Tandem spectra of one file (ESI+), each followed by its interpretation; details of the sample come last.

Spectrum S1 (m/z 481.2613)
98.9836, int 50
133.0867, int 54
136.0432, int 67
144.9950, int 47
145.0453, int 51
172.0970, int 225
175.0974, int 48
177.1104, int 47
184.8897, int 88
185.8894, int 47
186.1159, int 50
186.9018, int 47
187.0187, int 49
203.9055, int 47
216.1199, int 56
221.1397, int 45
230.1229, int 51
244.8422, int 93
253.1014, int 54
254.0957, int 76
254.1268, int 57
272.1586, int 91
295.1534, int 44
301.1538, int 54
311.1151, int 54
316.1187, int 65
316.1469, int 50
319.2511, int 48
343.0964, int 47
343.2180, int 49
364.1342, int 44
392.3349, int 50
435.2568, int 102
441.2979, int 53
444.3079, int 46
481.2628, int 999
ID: Precursor loses CH2O2 to 435.2568. Low-mass fragments fit 172.0970 C8H14NO3+. RT = 10.0 min

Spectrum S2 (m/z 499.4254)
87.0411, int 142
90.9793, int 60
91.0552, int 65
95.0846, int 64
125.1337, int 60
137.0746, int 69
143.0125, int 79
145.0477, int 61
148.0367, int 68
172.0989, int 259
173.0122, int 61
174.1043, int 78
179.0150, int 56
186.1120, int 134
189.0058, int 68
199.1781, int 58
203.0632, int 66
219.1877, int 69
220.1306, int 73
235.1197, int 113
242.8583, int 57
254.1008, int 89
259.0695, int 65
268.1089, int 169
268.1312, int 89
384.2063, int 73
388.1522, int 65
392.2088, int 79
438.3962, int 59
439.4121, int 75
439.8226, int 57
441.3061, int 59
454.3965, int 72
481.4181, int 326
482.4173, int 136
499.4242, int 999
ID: Ion formula probably C32H55N2O2+. A better scan would help confirm this. RT = 9.5 min

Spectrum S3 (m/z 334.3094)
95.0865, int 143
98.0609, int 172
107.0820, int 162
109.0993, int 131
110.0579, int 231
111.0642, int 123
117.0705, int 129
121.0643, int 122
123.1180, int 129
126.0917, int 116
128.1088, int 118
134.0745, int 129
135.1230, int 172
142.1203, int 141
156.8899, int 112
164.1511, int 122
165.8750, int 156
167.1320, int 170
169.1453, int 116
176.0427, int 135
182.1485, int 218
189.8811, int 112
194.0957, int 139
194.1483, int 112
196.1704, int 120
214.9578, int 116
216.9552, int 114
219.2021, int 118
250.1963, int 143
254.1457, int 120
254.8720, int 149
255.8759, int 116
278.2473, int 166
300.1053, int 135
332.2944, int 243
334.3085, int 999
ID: Ion formula probably C22H40NO+. Much of the strong signal is not assigned to this ion. RT = 8.7 min

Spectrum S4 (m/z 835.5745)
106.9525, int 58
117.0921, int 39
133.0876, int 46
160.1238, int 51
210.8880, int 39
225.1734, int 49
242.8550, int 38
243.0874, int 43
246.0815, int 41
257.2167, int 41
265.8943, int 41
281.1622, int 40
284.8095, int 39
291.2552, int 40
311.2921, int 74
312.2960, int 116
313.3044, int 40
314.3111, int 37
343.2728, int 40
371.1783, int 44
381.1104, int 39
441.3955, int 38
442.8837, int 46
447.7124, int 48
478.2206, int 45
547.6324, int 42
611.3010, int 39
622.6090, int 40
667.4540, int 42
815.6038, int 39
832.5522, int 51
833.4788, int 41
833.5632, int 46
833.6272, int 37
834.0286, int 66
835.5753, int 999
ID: Ion formula C42H84NaO14+; adduct and structure open. Another ion of the same compound would help confirm this. RT = 9.0 min

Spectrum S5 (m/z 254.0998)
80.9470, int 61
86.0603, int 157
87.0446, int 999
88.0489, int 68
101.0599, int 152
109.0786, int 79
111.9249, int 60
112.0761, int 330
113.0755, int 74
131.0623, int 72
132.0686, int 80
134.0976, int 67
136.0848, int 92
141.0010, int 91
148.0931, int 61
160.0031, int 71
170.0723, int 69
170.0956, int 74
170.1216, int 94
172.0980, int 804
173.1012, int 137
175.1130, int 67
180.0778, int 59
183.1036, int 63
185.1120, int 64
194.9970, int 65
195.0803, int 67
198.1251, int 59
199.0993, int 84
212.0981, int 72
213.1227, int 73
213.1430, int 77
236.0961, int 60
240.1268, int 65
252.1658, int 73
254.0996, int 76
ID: Low-mass fragments fit 170.0956 C12H12N+, 112.0761 C6H10NO+, 101.0599 C5H9O2+, 87.0446 C4H7O2+, 86.0603 C4H8NO+. RT = 8.8 min

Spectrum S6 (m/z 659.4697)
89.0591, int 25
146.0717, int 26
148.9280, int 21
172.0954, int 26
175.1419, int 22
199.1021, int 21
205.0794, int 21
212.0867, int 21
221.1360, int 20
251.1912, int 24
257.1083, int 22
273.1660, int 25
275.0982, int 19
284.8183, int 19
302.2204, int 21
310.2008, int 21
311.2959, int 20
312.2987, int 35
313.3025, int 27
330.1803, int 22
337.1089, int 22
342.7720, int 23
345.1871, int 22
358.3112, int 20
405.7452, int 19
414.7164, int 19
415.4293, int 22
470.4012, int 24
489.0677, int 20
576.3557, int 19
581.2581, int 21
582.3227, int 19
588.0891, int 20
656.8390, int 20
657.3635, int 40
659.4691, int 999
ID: Ion formula probably C34H68NaO10+. Another ion of the same compound would help confirm this. RT = 9.0 min

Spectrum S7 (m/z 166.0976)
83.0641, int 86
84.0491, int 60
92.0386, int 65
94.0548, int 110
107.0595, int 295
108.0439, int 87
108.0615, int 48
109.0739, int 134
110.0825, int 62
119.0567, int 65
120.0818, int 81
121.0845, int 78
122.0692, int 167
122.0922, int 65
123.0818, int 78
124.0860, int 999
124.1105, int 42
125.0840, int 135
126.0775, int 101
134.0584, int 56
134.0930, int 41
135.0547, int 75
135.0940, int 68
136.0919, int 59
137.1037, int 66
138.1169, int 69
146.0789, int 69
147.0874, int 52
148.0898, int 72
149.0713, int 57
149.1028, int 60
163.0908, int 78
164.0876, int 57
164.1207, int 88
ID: Ion formula probably C8H12N3O+. A better scan would help confirm this. RT = 9.8 min.
Peak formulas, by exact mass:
- 107.0595 = C6H7N2+ loss of C2H5NO
- 108.0439 = C6H6NO+ loss of C2H6N2
- 124.0860 = C6H10N3+ loss of C2H2O
- 135.0547 = C7H7N2O+ loss of CH5N
- 149.0713 = C8H9N2O+ loss of NH3

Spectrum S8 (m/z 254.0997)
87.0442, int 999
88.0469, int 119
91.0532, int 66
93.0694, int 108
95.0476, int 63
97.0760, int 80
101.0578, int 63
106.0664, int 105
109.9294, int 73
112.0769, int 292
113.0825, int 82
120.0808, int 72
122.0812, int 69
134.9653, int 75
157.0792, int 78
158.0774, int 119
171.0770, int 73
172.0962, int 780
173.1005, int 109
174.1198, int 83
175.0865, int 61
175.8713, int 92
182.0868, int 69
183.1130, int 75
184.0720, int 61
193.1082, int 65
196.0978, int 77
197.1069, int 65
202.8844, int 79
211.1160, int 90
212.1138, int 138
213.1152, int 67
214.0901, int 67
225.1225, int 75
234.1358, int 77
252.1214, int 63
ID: Low-mass fragments fit 122.0812 C4H12NO3+, 97.0760 C5H9N2+, 93.0694 C7H9+, 91.0532 C7H7+, 87.0442 C4H7O2+. RT = 9.3 min

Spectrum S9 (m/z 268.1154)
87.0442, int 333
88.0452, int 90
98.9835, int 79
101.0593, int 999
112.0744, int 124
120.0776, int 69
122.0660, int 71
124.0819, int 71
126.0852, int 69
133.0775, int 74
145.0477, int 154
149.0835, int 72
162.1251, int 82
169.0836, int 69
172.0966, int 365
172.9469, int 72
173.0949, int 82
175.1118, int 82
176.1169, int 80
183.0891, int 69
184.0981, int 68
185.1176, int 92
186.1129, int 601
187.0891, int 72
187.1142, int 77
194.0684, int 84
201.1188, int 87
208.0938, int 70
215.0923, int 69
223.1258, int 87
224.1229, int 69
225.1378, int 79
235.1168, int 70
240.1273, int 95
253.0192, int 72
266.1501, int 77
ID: Low-mass fragments fit 172.0966 C8H14NO3+, 87.0442 C4H7O2+. RT = 9.7 min

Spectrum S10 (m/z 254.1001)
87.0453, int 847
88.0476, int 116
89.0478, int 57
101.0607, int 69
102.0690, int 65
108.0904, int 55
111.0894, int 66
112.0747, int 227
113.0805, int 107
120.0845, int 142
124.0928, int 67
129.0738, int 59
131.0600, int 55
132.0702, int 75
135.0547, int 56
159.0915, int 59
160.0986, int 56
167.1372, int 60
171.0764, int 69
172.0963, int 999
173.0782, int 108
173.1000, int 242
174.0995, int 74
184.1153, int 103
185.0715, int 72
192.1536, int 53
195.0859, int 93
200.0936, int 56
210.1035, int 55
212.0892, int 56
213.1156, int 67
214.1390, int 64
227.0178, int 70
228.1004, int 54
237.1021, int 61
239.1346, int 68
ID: Low-mass fragments fit 172.0963 C8H14NO3+, 131.0600 C8H7N2+. RT = 9.8 min

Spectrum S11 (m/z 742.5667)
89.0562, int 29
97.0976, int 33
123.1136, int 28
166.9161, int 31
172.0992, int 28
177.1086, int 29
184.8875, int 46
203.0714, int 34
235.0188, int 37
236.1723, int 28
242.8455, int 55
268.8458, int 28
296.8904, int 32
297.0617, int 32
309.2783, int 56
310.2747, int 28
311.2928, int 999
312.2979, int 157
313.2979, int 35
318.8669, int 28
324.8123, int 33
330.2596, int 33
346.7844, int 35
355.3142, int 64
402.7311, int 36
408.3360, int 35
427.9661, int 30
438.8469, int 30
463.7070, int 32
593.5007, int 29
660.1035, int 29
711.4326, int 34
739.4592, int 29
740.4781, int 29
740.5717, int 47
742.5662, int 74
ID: Ion formula probably C38H80NO12+. RT = 9.0 min.
Peak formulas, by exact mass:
- 309.2783 = C20H37O2+
- 311.2928 = C20H39O2+
- 742.5662 = C38H80NO12+ precursor
Possible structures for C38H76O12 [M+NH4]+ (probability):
- CCCCCCCCCCCCCCCCCC(=O)OCCOCCOCCOCCOCCOCCOCCOCCOCCOCCO, p=0.10
- none of these, p=0.90

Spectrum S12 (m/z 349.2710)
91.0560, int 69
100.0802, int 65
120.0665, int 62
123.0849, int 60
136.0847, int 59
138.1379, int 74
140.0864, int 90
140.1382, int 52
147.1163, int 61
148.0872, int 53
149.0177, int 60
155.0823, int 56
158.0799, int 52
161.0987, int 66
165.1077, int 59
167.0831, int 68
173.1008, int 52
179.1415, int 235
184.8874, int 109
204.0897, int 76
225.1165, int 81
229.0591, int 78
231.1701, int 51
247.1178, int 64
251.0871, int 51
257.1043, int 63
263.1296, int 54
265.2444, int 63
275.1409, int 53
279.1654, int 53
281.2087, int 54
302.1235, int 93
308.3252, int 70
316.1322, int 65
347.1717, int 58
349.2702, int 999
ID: Ion formula probably C20H38NaO3+. Another ion of the same compound would help confirm this. RT = 8.7 min

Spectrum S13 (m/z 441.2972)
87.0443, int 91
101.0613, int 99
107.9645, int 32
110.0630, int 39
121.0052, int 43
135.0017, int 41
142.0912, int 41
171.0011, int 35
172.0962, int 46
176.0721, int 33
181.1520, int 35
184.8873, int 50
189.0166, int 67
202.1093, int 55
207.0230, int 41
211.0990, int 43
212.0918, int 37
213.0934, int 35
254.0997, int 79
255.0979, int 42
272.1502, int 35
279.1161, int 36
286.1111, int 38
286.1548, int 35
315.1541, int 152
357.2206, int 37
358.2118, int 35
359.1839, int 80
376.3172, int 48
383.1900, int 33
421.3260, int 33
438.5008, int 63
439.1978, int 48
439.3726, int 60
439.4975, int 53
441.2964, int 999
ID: [M+Na]+ of C26H42O4; a weak lead is Diisononyl phthalate, CC(C)CCCCCCOC(=O)c1ccccc1C(=O)OCCCCCCC(C)C or something close to it. RT = 9.7 min

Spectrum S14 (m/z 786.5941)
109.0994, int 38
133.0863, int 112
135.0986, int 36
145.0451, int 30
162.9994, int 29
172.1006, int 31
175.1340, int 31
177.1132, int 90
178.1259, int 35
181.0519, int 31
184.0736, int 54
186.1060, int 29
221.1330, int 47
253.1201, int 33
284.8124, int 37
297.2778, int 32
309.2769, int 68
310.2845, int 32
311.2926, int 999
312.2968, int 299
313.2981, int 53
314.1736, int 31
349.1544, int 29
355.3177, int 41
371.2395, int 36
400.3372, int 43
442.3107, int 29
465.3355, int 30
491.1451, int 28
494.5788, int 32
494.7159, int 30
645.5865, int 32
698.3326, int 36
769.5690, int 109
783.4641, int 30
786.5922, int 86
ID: [M+NH4]+ of C40H80O13; a weak lead is CCCCCCCCCCCCCCCCCC(=O)OCCOCCOCCOCCOCCOCCOCCOCCOCCOCCOCCO or something close to it. A better scan would help confirm this. RT = 9.0 min.
Peak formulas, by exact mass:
- 133.0863 = C6H13O3+
- 309.2769 = C20H37O2+
- 311.2926 = C20H39O2+
- 355.3177 = C22H43O3+
- 786.5922 = C40H84NO13+ precursor
Possible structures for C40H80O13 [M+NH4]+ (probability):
- CCCCCCCCCCCCCCCCCC(=O)OCCOCCOCCOCCOCCOCCOCCOCCOCCOCCOCCO, p=0.62
- none of these, p=0.38

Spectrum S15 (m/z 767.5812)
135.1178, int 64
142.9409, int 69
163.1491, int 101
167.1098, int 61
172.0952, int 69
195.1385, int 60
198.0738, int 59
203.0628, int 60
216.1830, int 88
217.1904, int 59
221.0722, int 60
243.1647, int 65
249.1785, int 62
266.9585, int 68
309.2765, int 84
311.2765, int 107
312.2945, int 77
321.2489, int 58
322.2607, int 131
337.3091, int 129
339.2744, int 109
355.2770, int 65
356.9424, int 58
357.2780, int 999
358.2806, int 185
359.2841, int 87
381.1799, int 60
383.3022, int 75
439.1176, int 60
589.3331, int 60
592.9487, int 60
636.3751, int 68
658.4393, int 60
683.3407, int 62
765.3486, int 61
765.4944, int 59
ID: Ion formula probably C48H79O7+. RT = 9.2 min.
Peak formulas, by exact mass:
- 309.2765 = C20H37O2+
- 337.3091 = C22H41O2+
- 357.2780 = C24H37O2+

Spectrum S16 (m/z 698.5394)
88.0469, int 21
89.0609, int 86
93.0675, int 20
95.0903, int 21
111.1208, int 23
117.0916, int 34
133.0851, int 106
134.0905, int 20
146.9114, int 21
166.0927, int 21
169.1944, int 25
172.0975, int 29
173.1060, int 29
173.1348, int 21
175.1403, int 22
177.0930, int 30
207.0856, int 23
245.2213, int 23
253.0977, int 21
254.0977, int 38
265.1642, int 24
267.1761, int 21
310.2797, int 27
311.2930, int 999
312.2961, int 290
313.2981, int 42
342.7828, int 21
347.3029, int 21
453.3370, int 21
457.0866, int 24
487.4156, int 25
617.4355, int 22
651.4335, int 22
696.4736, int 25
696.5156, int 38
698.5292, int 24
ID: [M+NH4]+ of C36H72O11; a weak lead is CCCCCCCCCCCCCCCCCC(=O)OCCOCCOCCOCCOCCOCCOCCOCCOCCO or something close to it. Likely class: Fatty Acyls. A better scan would help confirm this. RT = 9.0 min.
Peak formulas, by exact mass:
- 133.0851 = C6H13O3+
- 311.2930 = C20H39O2+
Possible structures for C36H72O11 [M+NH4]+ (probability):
- CCCCCCCCCCCCCCCCCC(=O)OCCOCCOCCOCCOCCOCCOCCOCCOCCO, p=0.64
- none of these, p=0.36

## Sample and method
Sample origin: Homo sapiens
MS platform: maXis (Bruker Daltonics maXis series)
Study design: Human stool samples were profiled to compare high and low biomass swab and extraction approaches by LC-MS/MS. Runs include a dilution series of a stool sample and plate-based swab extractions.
Preparation in this study: Stool swab extraction in 96-well plates; C18 reversed-phase LC-MS/MS, positive mode, maXis QTOF.
Dose: dilution factor 10
Material: human stool
Study: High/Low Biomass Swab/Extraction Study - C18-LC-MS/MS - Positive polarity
Tags: HighBiomass, LowBiomass
